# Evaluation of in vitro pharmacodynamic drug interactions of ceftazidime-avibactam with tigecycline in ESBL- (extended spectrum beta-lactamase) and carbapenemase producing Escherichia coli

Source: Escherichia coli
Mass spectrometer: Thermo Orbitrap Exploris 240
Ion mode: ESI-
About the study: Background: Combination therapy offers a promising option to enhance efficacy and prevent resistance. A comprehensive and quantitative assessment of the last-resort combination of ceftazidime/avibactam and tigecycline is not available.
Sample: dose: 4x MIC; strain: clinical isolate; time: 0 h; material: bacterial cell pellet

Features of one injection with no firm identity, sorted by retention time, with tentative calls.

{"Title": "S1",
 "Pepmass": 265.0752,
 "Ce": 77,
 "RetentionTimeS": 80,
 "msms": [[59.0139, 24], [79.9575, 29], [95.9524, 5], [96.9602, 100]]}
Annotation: Ion formula probably C10H17O6S-. Estimated probability 0.72.

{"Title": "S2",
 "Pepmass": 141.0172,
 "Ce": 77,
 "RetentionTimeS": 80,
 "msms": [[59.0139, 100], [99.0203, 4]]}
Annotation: Ion formula probably C4H6NaO4-. This ion alone may not settle the call. Estimated probability 0.64.

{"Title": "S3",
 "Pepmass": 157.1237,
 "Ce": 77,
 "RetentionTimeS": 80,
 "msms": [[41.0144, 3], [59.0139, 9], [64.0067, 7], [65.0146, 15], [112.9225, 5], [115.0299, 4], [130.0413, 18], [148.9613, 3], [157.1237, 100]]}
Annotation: C9H17O2-; most likely C9H18O2 as [M-H]-. No structure assigned.

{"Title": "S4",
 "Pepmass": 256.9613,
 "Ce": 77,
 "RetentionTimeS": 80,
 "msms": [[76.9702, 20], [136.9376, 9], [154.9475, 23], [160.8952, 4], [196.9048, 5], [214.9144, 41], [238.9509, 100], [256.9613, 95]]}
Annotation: Reads as inorganic or metal-containing ion. Estimated probability 0.80.

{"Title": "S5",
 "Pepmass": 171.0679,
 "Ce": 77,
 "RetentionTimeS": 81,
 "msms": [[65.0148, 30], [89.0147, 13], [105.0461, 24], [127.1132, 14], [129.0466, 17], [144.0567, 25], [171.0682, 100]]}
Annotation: Neutral losses: HCN to 144.0567. Ion formula probably C9H7N4-. A better scan would help confirm this. Estimated probability 0.72.
Possible structures for C9H8N4 [M-H]- (probability): C=C1CC(C)=NC(C#N)=C(C#N)N1 17%; not listed 83%

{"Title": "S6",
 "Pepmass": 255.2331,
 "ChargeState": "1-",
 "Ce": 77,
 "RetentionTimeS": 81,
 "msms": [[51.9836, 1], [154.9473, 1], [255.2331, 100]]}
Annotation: Ion formula probably C16H31O2-. A better scan would help confirm this.

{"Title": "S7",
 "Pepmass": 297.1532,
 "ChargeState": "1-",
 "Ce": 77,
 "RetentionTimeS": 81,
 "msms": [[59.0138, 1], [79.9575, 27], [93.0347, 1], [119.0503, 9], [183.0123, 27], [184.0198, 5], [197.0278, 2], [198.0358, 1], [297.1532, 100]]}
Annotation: [M-H]- of C16H26O3S; a weak lead is 4-decan-3-ylbenzenesulfonic acid, CCCCCCCC(CC)c1ccc(S(=O)(=O)O)cc1 or something close to it. Class: Benzene and substituted derivatives. Estimated probability 0.51.
Possible structures for C16H26O3S [M-H]- (probability): 4-decan-3-ylbenzenesulfonic acid, CCCCCCCC(CC)c1ccc(S(=O)(=O)O)cc1 26%; 4-decan-5-ylbenzenesulfonic acid, CCCCCC(CCCC)c1ccc(S(=O)(=O)O)cc1 13%; C10-LAS, CCCCCCC(CCC)c1ccc(S(=O)(=O)O)cc1 10%; 4-decan-2-ylbenzenesulfonic acid, CCCCCCCCC(C)c1ccc(S(=O)(=O)O)cc1 9%; not listed 42%

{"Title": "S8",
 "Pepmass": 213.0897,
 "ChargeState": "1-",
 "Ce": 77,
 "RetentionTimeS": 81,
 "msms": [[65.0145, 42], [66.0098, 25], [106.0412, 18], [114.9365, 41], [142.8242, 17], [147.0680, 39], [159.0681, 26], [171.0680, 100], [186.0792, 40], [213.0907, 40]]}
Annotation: Neutral losses: HCN to 186.0792. Ion formula probably C10H9N6-. Estimated probability 0.59.

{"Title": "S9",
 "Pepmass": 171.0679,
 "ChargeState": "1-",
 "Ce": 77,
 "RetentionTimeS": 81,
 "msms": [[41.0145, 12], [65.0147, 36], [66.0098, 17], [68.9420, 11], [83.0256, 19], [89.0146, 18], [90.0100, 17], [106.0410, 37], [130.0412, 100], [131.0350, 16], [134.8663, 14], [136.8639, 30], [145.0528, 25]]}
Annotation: Main product ions: 130.0412 C7H4N3-, 106.0410 C5H4N3-. Ion formula probably C9H7N4-. Estimated probability 0.80.

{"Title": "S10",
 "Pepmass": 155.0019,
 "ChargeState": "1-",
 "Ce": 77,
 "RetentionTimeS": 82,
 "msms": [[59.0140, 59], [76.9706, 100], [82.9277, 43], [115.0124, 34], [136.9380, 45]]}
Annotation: Assigned ions: 76.9706 CHO2S-, 59.0140 C2H3O2-. Ion formula probably C3H7O5S-. Estimated probability 0.83.

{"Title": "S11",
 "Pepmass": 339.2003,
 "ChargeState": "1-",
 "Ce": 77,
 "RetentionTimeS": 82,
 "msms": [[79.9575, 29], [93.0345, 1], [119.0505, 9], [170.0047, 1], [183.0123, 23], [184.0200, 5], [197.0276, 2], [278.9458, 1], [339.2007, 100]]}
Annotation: Reads as calcium adduct ion (CaC13H35N2O3S-). Estimated probability 0.50.

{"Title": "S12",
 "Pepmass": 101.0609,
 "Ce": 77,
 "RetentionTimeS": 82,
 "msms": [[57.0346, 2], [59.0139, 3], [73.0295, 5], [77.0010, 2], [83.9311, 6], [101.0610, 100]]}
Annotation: Neutral losses: C2H4 to 73.0295, C3H6 to 59.0139. Assigned ions: 73.0295 C3H5O2-, 59.0139 C2H3O2-, 57.0346 C3H5O-. C5H9O2-; most likely C5H10O2 as [M-H]-. No structure assigned. Estimated probability 0.95.
Possible structures for C5H10O2 [M-H]- (probability): 2-methylbutanoate, CCC(C)C(=O)O 34%; Pivalic acid, CC(C)(C)C(=O)O 9%; Ethyl propionate, CCOC(=O)CC 6%; not listed 51%

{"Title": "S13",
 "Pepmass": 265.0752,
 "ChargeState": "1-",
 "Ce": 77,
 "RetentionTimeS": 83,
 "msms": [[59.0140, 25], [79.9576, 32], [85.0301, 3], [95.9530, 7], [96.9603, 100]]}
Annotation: Fragment formulas: 96.9603 HO4S-, 59.0140 C2H3O2-. Ion formula probably C10H17O6S-. Estimated probability 0.72.

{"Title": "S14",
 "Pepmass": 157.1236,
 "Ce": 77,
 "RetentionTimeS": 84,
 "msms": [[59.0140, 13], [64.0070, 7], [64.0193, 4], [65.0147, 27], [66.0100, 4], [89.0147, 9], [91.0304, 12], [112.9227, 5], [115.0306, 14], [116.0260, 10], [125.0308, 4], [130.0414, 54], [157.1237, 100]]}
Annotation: C9H17O2-; most likely C9H18O2 as [M-H]-. No structure assigned. The spectrum may be mixed.

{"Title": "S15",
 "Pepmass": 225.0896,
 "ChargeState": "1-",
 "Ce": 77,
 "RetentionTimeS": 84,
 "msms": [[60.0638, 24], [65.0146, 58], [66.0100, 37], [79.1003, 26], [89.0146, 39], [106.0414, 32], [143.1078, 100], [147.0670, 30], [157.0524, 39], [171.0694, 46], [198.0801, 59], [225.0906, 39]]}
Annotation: Ion formula C11H9N6-; adduct and structure open. A better scan would help confirm this.

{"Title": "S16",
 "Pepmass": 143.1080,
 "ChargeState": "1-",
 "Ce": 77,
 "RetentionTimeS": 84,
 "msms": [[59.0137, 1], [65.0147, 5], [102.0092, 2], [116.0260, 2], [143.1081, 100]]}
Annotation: C8H15O2-; most likely C8H16O2 as [M-H]-. No structure assigned.

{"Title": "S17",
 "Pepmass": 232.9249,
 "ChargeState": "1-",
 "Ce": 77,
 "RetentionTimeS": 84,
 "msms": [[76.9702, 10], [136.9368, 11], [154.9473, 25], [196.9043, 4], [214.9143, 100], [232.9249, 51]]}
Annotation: Reads as inorganic or metal-containing ion. Estimated probability 0.80.

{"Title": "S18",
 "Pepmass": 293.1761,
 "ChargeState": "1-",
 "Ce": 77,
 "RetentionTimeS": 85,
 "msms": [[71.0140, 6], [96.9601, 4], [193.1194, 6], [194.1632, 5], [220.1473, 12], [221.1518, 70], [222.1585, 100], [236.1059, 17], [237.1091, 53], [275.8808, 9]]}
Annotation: C17H25O4-; most likely C17H26O4 as [M-H]-. No structure assigned. Some main peaks are unassigned, so the spectrum may be mixed.

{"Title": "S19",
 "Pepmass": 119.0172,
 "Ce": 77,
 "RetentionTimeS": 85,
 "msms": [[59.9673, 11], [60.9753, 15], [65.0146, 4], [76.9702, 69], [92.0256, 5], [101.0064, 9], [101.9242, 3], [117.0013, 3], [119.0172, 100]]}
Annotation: Neutral losses: H2O to 101.0064, C3H6 to 76.9702. Ion formula probably C4H7O2S-. Class: Sulfonyls. Estimated probability 0.51.

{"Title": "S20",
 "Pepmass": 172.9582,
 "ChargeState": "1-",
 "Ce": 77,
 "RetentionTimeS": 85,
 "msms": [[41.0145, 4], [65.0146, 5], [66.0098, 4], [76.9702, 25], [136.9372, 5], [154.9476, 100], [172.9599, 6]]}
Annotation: Neutral losses: H2O to 154.9476. Tentative formulas, best first: C5H2ClN2OS- (50% of fragment height). The first would be C5H3ClN2OS as [M-H]-. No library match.

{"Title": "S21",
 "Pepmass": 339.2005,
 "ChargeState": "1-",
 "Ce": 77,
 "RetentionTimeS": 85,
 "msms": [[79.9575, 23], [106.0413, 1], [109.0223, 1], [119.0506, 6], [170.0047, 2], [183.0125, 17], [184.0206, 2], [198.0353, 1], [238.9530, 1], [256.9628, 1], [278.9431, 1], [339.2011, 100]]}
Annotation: Reads as calcium adduct ion (CaC13H35N2O3S-). Estimated probability 0.50.

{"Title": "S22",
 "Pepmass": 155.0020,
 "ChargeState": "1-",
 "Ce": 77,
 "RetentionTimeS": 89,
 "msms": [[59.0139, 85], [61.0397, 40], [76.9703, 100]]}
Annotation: Fragments: 76.9703 CHO2S-, 59.0139 C2H3O2-. Ion formula probably C3H7O5S-. Estimated probability 0.89.

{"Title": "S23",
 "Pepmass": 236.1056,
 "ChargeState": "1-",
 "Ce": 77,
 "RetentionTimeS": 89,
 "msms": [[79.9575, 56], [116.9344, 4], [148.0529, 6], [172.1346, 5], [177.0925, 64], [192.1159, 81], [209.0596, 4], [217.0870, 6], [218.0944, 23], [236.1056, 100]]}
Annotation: Neutral losses: H2O to 218.0944, CO2 to 192.1159. No confident formula. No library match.

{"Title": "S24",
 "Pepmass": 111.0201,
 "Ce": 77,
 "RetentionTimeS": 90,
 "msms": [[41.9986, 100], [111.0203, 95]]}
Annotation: Ion formula C4H3N2O2-; adduct and structure open. A better scan would help confirm this. Estimated probability 0.98.

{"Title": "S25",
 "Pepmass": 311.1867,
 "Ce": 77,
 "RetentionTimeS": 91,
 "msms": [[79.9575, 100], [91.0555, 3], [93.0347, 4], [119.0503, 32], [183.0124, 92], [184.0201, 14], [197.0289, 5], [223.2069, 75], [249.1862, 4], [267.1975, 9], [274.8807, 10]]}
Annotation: Peaks explained: 223.2069 C15H27O-, 119.0503 C8H7O-. C17H27O5-; most likely C17H28O5 as [M-H]-. No structure assigned. The spectrum may be mixed.
